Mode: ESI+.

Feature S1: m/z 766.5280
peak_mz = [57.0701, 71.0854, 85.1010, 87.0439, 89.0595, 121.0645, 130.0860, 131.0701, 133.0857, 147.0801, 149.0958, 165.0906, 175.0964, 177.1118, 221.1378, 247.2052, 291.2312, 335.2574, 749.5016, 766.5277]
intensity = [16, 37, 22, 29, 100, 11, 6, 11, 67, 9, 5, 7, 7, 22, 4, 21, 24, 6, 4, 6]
ion = ["C4H9+", "C5H11+", "C6H13+", "C4H7O2+", "C4H9O2+", "C8H9O+", "", "C6H11O3+", "C6H13O3+", "C10H11O+", "C10H13O+", "C10H13O2+", "C8H15O4+", "C8H17O4+", "C10H21O5+", "C17H27O+", "C19H31O2+", "C21H35O3+", "C39H73O13+ loss of NH3", "C39H76NO13+ (precursor)"]
Call: Tentatively CCCCCCCCCc1ccc(OCCOCCOCCOCCOCCOCCOCCOCCOCCOCCOCCOCCO)cc1 or a related isomer (C39H72O13, [M+NH4]+). RT = 421 s.
Possible structures for C39H72O13 [M+NH4]+ (probability): CCCCCCCCCc1ccc(OCCOCCOCCOCCOCCOCCOCCOCCOCCOCCOCCOCCO)cc1 (0.33); CCCCCCC(C)(C)c1ccc(OCCOCCOCCOCCOCCOCCOCCOCCOCCOCCOCCOCCO)cc1 (0.04); none of these (0.63)

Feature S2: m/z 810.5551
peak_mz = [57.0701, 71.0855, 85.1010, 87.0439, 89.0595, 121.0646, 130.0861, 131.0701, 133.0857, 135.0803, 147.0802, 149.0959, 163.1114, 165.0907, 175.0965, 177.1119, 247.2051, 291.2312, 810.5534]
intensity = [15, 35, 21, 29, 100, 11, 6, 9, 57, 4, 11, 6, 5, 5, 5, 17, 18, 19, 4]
ion = ["C4H9+", "C5H11+", "C6H13+", "C4H7O2+", "C4H9O2+", "C8H9O+", "", "C6H11O3+", "C6H13O3+", "C9H11O+", "C10H11O+", "C10H13O+", "C11H15O+", "C10H13O2+", "C8H15O4+", "C8H17O4+", "C17H27O+", "C19H31O2+", "C41H80NO14+ (precursor)"]
Call: Tentatively CCCCCCCCCc1ccc(OCCOCCOCCOCCOCCOCCOCCOCCOCCOCCOCCOCCOCCO)cc1 or a related isomer (C41H76O14, [M+NH4]+). RT = 422 s.
Possible structures for C41H76O14 [M+NH4]+ (probability): CCCCCCCCCc1ccc(OCCOCCOCCOCCOCCOCCOCCOCCOCCOCCOCCOCCOCCO)cc1 (0.23); CCCCCCC(C)(C)c1ccc(OCCOCCOCCOCCOCCOCCOCCOCCOCCOCCOCCOCCOCCO)cc1 (0.05); CCC(C)CCC(CC)c1ccc(OCCOCCOCCOCCOCCOCCOCCOCCOCCOCCOCCOCCOCCO)cc1 (0.05); CCCCCC(C)(CC)c1ccc(OCCOCCOCCOCCOCCOCCOCCOCCOCCOCCOCCOCCOCCO)cc1 (0.03); none of these (0.64)

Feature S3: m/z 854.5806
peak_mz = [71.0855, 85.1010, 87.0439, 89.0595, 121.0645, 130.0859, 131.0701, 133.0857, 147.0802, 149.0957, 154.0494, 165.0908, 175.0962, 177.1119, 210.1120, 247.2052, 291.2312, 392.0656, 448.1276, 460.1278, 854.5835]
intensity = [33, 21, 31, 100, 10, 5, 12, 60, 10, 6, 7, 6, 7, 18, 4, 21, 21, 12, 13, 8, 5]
ion = ["C5H11+", "C6H13+", "C4H7O2+", "C4H9O2+", "C8H9O+", "", "C6H11O3+", "C6H13O3+", "C10H11O+", "C10H13O+", "C7H8NO3+", "C10H13O2+", "C8H15O4+", "C8H17O4+", "C11H16NO3+", "C17H27O+", "C19H31O2+", "C10H18NO15+", "C14H26NO15+", "C15H26NO15+", "C43H84NO15+ (precursor)"]
Call: Tentatively CCCCCCCCCc1ccc(OCCOCCOCCOCCOCCOCCOCCOCCOCCOCCOCCOCCOCCOCCO)cc1 or a related isomer (C43H80O15, [M+NH4]+). RT = 420 s.
Possible structures for C43H80O15 [M+NH4]+ (probability): CCCCCCCCCc1ccc(OCCOCCOCCOCCOCCOCCOCCOCCOCCOCCOCCOCCOCCOCCO)cc1 (0.33); CCC(C)CCC(CC)c1ccc(OCCOCCOCCOCCOCCOCCOCCOCCOCCOCCOCCOCCOCCOCCO)cc1 (0.06); CCCCCCC(C)(C)c1ccc(OCCOCCOCCOCCOCCOCCOCCOCCOCCOCCOCCOCCOCCOCCO)cc1 (0.04); none of these (0.57)

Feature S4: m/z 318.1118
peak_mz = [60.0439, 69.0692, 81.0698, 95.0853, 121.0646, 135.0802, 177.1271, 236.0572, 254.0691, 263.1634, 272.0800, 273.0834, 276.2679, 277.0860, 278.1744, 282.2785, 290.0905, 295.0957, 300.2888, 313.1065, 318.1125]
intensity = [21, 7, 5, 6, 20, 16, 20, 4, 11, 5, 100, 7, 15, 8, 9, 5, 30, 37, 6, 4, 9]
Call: Small ions: 135.0802 C9H11O+, 121.0646 C8H9O+, 95.0853 C7H11+, 60.0439 C2H6NO+. No confident formula. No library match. RT = 420 s

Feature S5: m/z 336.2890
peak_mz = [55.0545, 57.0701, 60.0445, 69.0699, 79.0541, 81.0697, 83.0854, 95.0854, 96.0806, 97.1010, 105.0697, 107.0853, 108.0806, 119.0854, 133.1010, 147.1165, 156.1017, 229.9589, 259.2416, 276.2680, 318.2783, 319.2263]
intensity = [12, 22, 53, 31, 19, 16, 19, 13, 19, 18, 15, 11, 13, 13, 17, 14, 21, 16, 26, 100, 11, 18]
ion = ["C4H7+", "C4H9+", "C2H6NO+", "C5H9+", "C6H7+", "C6H9+", "C6H11+", "C7H11+", "C6H10N+", "C7H13+", "C8H9+", "C8H11+", "C7H10N+", "C9H11+", "C10H13+", "C11H15+", "C8H14NO2+", "", "C19H31+ loss of C2H7NO2", "C19H34N+ loss of C2H4O2", "C21H36NO+ loss of H2O", ""]
Call: Composition C21H38NO2+; not identified further. RT = 417 s.
Possible structures for C21H39NO3 [M+H-H2O]+ (probability): CCCCCCCCCCCCCC1=C(C(O)C(CO)NC(C)=O)C1 (0.13); none of these (0.87)

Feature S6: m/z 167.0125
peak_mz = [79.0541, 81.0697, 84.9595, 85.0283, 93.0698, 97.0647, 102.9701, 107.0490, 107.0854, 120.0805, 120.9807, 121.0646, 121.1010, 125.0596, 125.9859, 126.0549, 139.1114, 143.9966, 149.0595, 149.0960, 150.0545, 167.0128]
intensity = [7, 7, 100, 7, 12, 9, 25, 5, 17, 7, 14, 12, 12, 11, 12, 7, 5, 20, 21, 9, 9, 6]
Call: Reads as inorganic or metal-containing ion. A better scan would help confirm this. RT = 423 s

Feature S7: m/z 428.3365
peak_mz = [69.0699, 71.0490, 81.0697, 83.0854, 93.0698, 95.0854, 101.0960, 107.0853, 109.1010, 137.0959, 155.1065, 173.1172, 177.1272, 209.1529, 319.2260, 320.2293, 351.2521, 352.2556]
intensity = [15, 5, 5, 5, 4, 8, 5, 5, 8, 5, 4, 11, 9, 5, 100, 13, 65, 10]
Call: Tentative composition C24H46NO5+. Another ion of the same compound would help confirm this. Much of the strong signal is not assigned to this ion. RT = 418 s

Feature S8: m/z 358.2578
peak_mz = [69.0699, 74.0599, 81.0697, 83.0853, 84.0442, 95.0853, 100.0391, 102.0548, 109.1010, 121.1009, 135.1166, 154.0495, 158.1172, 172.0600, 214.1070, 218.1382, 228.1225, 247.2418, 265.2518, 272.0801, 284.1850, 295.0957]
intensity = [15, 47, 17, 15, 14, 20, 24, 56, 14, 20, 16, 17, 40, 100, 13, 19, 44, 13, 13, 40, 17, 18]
ion = ["C5H9+", "C3H8NO+", "C6H9+", "C6H11+", "C4H6NO+", "C7H11+", "C4H6NO2+", "C4H8NO2+", "C8H13+", "", "C10H15+", "C7H8NO3+", "C8H16NO2+", "C7H10NO4+", "C10H16NO4+", "C10H20NO4+", "C11H18NO4+", "C18H31+", "C18H33O+ loss of CH3NO4", "", "C15H26NO4+ loss of C4H10O", ""]
Call: Tentative composition C19H36NO5+. RT = 419 s

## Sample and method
Source: Alternaria
MS platform: Q Exactive
Extract: ethyl acetate
Material: fungal culture extract
Time: 3 weeks
Method: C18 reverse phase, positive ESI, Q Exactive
Project: Chemical and Genetic Fungal Diversity
Keywords: LCMS, ALTERNARIA
Repository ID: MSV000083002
